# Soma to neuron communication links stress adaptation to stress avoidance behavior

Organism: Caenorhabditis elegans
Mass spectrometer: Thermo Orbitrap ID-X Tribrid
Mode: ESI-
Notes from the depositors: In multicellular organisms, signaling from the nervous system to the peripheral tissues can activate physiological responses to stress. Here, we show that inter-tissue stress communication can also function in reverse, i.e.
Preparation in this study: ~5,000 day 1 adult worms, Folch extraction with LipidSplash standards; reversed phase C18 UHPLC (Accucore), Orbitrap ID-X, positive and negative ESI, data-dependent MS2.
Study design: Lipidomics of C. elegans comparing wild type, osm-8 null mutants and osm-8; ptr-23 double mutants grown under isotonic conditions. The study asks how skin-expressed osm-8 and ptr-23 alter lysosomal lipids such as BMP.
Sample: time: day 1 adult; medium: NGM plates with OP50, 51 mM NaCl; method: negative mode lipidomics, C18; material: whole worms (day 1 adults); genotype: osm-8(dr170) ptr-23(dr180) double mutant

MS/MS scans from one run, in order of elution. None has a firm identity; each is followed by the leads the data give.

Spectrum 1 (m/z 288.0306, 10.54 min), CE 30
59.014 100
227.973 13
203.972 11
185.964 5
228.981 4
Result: Tentative formulas, best first: C11H12Cl2N3O2- (score 0.09, explains 84%). The spectrum may be mixed.

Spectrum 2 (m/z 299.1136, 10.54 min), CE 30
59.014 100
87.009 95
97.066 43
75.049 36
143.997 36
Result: Tentative composition C14H19O7-. The spectrum may be mixed.
Peaks: m/z 59.014 C2H3O2-; m/z 87.009 C3H3O3-; m/z 97.066 C6H9O-

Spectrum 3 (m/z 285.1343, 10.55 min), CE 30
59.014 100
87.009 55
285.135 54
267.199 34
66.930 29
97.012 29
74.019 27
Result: Composition C14H21O6-; not identified further. A better scan would help confirm this. The spectrum may be mixed.
Peaks: m/z 59.014 C2H3O2-; m/z 87.009 C3H3O3-; m/z 285.135 precursor

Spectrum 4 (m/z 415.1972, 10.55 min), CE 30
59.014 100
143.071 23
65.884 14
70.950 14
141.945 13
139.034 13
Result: Composition C20H31O9-; not identified further. A better scan would help confirm this. The spectrum may be mixed.
Peaks: m/z 59.014 C2H3O2-; m/z 143.071 C7H11O3-

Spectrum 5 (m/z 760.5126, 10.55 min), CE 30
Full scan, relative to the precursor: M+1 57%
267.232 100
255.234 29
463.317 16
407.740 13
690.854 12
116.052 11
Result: C40H75NO10P-; most likely C40H76NO10P as [M-H]-. No structure assigned.
Peaks: m/z 255.234 C16H31O2-; m/z 267.232 C17H31O2-

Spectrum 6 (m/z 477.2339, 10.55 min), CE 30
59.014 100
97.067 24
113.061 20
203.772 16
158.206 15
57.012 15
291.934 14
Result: Tentative composition C22H37O11-. A better scan would help confirm this. The spectrum may be mixed.
Peaks: m/z 59.014 C2H3O2-; m/z 97.067 C6H9O-; m/z 113.061 C6H9O2-

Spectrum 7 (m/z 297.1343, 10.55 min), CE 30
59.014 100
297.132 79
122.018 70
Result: Tentative composition C15H21O6-. A better scan would help confirm this. The spectrum may be mixed.
Peaks: m/z 59.014 C2H3O2-; m/z 297.132 precursor

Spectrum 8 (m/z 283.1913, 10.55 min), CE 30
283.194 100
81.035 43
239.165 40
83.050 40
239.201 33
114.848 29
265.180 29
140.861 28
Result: C16H27O4-; most likely C16H28O4 as [M-H]-. No structure assigned. The spectrum may be mixed.
Peaks: m/z 81.035 C5H5O-; m/z 83.050 C5H7O-; m/z 239.165 C14H23O3-; m/z 239.201 C15H27O2-; m/z 265.180 C16H25O3-; m/z 283.194 precursor

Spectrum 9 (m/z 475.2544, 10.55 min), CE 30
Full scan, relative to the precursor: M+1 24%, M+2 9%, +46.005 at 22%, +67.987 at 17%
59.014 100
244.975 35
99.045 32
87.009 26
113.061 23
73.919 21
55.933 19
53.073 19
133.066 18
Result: Composition C23H39O10-; not identified further. A better scan would help confirm this.
Peaks: m/z 59.014 C2H3O2-; m/z 87.009 C3H3O3-; m/z 99.045 C5H7O2-; m/z 113.061 C6H9O2-; m/z 133.066 C9H9O-

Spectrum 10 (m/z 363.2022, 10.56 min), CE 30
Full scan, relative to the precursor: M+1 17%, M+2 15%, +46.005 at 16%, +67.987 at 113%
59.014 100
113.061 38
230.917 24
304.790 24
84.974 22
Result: Tentative composition C17H31O8-.
Peaks: m/z 59.014 C2H3O2-; m/z 113.061 C6H9O2-

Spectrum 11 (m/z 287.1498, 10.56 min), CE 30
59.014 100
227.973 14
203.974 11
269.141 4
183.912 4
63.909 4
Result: Tentative composition C14H23O6-. The spectrum may be mixed.
Peaks: m/z 59.014 C2H3O2-

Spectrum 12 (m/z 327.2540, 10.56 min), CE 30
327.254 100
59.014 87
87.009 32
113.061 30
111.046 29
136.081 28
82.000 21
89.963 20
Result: Tentative composition C19H35O4-. The spectrum may be mixed.
Peaks: m/z 59.014 C2H3O2-; m/z 87.009 C3H3O3-; m/z 111.046 C6H7O2-; m/z 113.061 C6H9O2-; m/z 327.254 precursor

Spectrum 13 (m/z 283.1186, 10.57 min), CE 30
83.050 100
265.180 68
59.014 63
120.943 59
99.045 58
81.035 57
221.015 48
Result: Tentative composition C14H19O6-. The spectrum may be mixed.
Peaks: m/z 59.014 C2H3O2-; m/z 81.035 C5H5O-; m/z 83.050 C5H7O-; m/z 99.045 C5H7O2-

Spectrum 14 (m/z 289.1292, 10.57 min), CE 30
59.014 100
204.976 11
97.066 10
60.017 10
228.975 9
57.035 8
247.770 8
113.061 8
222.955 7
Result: Tentative composition C13H21O7-. The spectrum may be mixed.
Peaks: m/z 57.035 C3H5O-; m/z 59.014 C2H3O2-; m/z 97.066 C6H9O-; m/z 113.061 C6H9O2-

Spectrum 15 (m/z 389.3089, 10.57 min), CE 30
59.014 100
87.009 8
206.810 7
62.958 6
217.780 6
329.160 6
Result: Tentative formulas, best first: C22H45O3S- (score 0.23, explains 57%). The spectrum may be mixed.

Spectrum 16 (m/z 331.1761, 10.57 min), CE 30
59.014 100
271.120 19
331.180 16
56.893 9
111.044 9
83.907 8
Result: Tentative composition C16H27O7-. The spectrum may be mixed.
Peaks: m/z 59.014 C2H3O2-; m/z 331.180 precursor
